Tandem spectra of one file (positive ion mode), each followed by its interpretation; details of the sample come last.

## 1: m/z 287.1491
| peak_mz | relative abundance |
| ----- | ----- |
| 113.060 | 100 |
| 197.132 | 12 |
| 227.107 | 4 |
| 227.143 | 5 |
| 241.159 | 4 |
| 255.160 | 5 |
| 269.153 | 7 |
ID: Tentatively C=C(C)C(=O)OCCOCCOCCOC(=O)C(=C)C (C14H22O6, [M+H]+). RT 516 s.
Structure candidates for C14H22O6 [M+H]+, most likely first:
  C=C(C)C(=O)OCCOCCOCCOC(=O)C(=C)C 0.51
  none of these 0.49

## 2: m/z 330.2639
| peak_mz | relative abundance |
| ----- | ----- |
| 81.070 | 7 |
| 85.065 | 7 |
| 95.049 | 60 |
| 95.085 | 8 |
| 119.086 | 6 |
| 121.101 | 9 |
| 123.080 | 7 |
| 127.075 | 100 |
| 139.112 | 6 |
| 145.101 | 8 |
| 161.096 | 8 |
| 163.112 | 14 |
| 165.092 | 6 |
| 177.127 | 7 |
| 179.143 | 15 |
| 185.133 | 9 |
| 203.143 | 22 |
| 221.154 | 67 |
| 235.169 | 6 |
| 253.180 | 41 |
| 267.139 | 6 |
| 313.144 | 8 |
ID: Main product ions: 253.180 C15H25O3+, 179.143 C12H19O+, 163.112 C11H15O+, 127.075 C7H11O2+, 121.101 C9H13+, 95.049 C6H7O+. Likely formula C18H32O4 ([M+NH4]+, ion C18H36NO4+). RT 526 s.

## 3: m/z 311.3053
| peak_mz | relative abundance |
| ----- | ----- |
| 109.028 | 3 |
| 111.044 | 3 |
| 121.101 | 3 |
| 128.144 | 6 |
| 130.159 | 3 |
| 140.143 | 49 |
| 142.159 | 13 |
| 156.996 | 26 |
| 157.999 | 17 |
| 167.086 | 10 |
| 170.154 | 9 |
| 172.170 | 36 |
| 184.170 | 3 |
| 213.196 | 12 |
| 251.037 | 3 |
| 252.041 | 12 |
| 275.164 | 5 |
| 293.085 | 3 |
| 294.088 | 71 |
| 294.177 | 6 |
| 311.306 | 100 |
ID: Ion formula C19H39N2O+; adduct and structure open. This scan alone may not settle the call. RT 526 s.

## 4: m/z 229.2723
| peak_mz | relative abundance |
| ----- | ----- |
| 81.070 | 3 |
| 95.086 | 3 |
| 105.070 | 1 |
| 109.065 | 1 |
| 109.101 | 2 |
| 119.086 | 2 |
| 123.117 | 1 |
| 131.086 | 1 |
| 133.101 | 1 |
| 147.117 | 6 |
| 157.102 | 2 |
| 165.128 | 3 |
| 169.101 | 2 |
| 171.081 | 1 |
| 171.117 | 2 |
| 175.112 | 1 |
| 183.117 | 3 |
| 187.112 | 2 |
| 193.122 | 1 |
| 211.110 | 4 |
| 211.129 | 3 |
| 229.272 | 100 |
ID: No confident match or formula. RT 529 s.

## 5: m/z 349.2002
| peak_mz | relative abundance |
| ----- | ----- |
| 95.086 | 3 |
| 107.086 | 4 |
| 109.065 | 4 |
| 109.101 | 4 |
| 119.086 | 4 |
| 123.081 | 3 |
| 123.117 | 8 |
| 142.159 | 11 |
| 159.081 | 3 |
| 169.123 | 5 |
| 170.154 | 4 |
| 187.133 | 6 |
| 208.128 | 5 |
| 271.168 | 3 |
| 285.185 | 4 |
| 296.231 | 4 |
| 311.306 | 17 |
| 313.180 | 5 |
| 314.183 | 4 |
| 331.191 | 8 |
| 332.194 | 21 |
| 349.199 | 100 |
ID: Losses from the precursor: H2O to 331.191, 2 H2O to 313.180, CH2O2 + H2O to 285.185. Likely formula C20H28O5 ([M+H]+, ion C20H29O5+). This scan alone may not settle the call. RT 532 s.

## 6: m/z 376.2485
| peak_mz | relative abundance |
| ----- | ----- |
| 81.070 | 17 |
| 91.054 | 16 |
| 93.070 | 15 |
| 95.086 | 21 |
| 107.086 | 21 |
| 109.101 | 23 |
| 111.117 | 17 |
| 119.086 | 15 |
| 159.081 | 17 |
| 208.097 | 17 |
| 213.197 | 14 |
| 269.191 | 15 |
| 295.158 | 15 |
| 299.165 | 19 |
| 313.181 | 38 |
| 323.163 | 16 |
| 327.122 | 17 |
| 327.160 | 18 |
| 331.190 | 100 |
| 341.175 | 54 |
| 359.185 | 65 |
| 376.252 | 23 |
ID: Losses from the precursor: C2H7N to 331.190. Best ion formula, uncertain: C22H34NO4+. RT 532 s.

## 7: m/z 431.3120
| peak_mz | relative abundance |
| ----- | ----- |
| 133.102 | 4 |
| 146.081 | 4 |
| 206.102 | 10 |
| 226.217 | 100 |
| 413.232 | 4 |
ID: Likely formula C22H42N2O6 ([M+H]+, ion C22H43N2O6+). RT 534 s.
Structure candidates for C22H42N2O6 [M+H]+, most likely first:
  CCCCCCCCCCCC(=O)NCCN(CCOCCC(=O)O)CCC(=O)O 0.50
  none of these 0.50

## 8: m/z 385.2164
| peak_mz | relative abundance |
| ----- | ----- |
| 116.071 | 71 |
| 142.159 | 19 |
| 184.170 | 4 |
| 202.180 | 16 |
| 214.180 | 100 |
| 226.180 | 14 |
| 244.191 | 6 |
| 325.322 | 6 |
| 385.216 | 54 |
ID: By mass alone: 142.159 C9H20N+, 116.071 C5H10NO2+. Candidate ion formulas, none certain: C19H33N2O4S+ 0.21. RT 536 s.

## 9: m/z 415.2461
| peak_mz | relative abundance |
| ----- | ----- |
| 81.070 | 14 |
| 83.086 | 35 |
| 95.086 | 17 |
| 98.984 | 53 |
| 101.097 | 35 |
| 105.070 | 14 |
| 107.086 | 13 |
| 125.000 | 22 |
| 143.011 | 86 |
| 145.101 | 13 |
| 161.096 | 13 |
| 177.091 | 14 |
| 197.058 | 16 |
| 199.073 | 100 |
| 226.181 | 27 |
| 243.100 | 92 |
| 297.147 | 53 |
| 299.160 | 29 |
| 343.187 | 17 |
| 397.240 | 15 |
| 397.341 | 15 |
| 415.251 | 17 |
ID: Tentatively bis(2-butoxyethyl) 2-(3-hydroxybutoxy)ethyl phosphate, CCCCOCCOP(=O)(OCCOCCCC)OCCOCCC(C)O (C18H39O8P, [M+H]+). Class: Organic phosphoric acids and derivatives. RT 536 s.
Structure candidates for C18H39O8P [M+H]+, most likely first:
  bis(2-butoxyethyl) 2-(3-hydroxybutoxy)ethyl phosphate, CCCCOCCOP(=O)(OCCOCCCC)OCCOCCC(C)O 0.56
  bis(2-butoxyethyl) 2-(4-hydroxybutoxy)ethyl phosphate, CCCCOCCOP(=O)(OCCOCCCC)OCCOCCCCO 0.10
  bis(2-butoxyethyl) 2-(1-hydroxybutoxy)ethyl phosphate, CCCCOCCOP(=O)(OCCOCCCC)OCCOC(O)CCC 0.05
  bis(2-butoxyethyl) 2-(2-hydroxybutoxy)ethyl phosphate, CCCCOCCOP(=O)(OCCOCCCC)OCCOCC(O)CC (in silico) 0.04
  none of these 0.25

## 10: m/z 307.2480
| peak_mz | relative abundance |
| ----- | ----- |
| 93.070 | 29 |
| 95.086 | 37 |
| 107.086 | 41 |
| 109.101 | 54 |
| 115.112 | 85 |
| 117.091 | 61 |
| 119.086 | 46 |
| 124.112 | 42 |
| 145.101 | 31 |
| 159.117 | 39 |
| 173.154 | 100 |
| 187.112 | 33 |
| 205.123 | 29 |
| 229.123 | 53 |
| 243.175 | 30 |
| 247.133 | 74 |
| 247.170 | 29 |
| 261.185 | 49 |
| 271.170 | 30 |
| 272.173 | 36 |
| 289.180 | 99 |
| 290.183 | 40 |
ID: Main product ions: 173.154 C10H21O2+, 119.086 C9H11+, 117.091 C6H13O2+, 115.112 C7H15O+, 109.101 C8H13+, 107.086 C8H11+. Likely formula C16H34O5 ([M+H]+, ion C16H35O5+). RT 540 s.

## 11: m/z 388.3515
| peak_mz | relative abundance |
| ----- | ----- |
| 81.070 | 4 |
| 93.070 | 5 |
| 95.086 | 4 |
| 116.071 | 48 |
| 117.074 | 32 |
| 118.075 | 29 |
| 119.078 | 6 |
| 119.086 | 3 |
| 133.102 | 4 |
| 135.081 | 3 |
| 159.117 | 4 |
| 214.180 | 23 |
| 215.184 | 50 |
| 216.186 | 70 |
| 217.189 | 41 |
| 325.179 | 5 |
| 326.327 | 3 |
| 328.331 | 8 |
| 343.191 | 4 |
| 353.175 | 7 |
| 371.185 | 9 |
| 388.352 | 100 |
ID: Losses from the precursor: C2H4O2 to 328.331. By mass alone: 159.117 C12H15+, 133.102 C10H13+, 116.071 C5H10NO2+, 95.086 C7H11+, 93.070 C7H9+, 81.070 C6H9+. RT 542 s.

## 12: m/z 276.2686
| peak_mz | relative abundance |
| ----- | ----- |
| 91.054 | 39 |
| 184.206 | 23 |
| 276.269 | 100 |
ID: [M]+ of C19H34N; a weak lead is Benzyl-dimethyl-decylammonium, CCCCCCCCCC[N+](C)(C)Cc1ccccc1 or something close to it. Class: Benzene and substituted derivatives. RT 543 s.
Structure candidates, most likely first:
  Benzyl-dimethyl-decylammonium, CCCCCCCCCC[N+](C)(C)Cc1ccccc1 as [M]+ 0.45
  N-benzyldodecan-1-amine, CCCCCCCCCCCCNCc1ccccc1 as [M+H]+ 0.03
  none of these 0.52

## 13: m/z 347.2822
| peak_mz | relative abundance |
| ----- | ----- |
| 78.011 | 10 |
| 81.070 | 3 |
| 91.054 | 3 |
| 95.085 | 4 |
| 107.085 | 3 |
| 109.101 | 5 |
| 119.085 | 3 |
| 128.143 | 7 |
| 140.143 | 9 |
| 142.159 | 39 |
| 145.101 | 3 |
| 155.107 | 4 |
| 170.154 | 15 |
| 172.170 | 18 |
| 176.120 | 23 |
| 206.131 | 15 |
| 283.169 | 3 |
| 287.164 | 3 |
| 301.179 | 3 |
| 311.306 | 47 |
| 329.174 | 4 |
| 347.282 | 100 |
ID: Losses from the precursor: HCl to 311.306. By mass alone: 172.170 C10H22NO+, 170.154 C10H20NO+, 142.159 C9H20N+, 140.143 C9H18N+, 128.143 C8H18N+, 109.101 C8H13+, 95.085 C7H11+, 81.070 C6H9+. RT 545 s.

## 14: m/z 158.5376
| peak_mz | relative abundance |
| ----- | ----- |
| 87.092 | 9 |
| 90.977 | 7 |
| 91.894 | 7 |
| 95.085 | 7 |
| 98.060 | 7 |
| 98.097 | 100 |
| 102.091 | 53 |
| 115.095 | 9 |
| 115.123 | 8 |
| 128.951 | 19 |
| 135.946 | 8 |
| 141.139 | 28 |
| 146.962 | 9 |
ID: No confident match or formula. RT 546 s.

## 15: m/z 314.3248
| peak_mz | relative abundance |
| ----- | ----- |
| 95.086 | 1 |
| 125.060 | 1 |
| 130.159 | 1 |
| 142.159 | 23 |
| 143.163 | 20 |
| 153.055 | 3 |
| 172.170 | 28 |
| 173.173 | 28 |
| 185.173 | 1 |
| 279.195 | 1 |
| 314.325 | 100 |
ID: Likely formula C19H40N2O ([M+H]+, ion C19H41N2O+). Class: Carboxylic acids and derivatives. What was isolated is the M+1 isotope of that ion. RT 551 s.

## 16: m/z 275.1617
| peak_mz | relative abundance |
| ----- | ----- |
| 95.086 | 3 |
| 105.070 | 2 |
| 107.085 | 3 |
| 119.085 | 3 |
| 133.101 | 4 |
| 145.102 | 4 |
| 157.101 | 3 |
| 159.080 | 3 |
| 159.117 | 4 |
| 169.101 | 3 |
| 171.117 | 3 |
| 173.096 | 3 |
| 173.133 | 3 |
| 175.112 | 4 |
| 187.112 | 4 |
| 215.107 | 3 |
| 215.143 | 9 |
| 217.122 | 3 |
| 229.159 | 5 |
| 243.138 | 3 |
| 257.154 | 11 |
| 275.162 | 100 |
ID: By mass alone: 133.101 C10H13+, 119.085 C9H11+, 107.085 C8H11+, 105.070 C8H9+, 95.086 C7H11+. RT 555 s.

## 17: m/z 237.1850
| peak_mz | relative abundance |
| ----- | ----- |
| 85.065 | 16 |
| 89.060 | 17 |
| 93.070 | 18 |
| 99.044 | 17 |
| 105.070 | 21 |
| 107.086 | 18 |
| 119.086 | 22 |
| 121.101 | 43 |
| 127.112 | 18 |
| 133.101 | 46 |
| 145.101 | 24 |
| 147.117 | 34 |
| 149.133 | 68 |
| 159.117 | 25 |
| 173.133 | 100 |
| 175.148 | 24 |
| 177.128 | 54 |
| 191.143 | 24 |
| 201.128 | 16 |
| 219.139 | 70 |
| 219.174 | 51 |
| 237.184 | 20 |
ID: Losses from the precursor: H2O to 219.174, C2H6O to 191.143. Assigned ions: 173.133 C13H17+, 149.133 C11H17+. Likely formula C15H24O2 ([M+H]+, ion C15H25O2+). RT 562 s.

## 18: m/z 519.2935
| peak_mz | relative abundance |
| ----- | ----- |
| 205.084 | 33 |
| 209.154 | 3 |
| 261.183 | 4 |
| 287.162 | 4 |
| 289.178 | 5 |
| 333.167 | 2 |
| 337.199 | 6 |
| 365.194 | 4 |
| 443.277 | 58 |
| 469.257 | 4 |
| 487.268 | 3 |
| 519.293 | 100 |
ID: Fragments: 443.277 C25H40NaO5+, 205.084 C10H14NaO3+. Best ion formula, uncertain: C27H44NaO8+. RT 574 s.

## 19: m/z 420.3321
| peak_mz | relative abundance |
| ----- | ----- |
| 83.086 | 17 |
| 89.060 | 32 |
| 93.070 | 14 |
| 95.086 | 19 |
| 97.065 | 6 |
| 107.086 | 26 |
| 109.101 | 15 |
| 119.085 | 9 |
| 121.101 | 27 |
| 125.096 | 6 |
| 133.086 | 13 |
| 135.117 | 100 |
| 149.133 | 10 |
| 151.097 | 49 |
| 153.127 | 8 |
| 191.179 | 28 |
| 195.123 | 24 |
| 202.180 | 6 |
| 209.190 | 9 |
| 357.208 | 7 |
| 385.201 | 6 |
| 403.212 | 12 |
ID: Likely formula C22H42O6 ([M+NH4]+, ion C22H46NO6+). RT 577 s.

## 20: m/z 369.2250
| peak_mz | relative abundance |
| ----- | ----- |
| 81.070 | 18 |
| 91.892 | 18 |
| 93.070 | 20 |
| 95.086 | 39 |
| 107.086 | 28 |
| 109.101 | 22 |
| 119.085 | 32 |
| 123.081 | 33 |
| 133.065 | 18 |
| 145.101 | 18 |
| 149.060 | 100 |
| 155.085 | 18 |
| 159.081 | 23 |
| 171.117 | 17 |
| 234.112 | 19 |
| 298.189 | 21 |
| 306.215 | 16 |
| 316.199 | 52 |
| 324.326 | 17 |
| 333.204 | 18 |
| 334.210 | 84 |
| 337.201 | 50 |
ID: Losses from the precursor: 2 H2O to 333.204. Likely formula C18H34O6 ([M+Na]+, ion C18H34NaO6+). This scan alone may not settle the call. RT 583 s.

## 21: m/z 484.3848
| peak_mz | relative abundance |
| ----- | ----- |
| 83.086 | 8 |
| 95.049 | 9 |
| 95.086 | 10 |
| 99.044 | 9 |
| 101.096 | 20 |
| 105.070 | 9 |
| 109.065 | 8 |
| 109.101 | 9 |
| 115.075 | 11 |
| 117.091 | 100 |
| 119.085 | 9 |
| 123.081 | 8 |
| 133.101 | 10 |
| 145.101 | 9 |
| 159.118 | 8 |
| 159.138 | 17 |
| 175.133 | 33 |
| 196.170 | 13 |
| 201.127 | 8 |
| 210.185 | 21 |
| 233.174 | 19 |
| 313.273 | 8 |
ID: Ion formula C24H54NO8+; adduct and structure open. Class: Organooxygen compounds. This scan alone may not settle the call. RT 584 s.

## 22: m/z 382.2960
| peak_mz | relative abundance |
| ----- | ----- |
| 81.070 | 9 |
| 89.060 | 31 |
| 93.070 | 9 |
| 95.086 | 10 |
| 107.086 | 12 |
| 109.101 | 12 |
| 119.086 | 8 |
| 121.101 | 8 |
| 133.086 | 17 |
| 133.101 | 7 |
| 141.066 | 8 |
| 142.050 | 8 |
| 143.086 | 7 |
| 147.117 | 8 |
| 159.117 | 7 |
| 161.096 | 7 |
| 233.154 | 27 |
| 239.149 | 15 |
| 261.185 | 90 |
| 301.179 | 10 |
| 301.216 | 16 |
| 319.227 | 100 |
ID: Assigned ions: 319.227 C20H31O3+, 301.216 C20H29O2+, 109.101 C8H13+, 107.086 C8H11+, 95.086 C7H11+, 81.070 C6H9+. Likely formula C22H36O4 ([M+NH4]+, ion C22H40NO4+). RT 587 s.

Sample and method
Source given for the study: Ocean Environmental Samples
Acquired on: Q Exactive
This injection: method: Q Exactive
Data set: 220420 EcoHABMBARI0421 EnvMetabOrbi
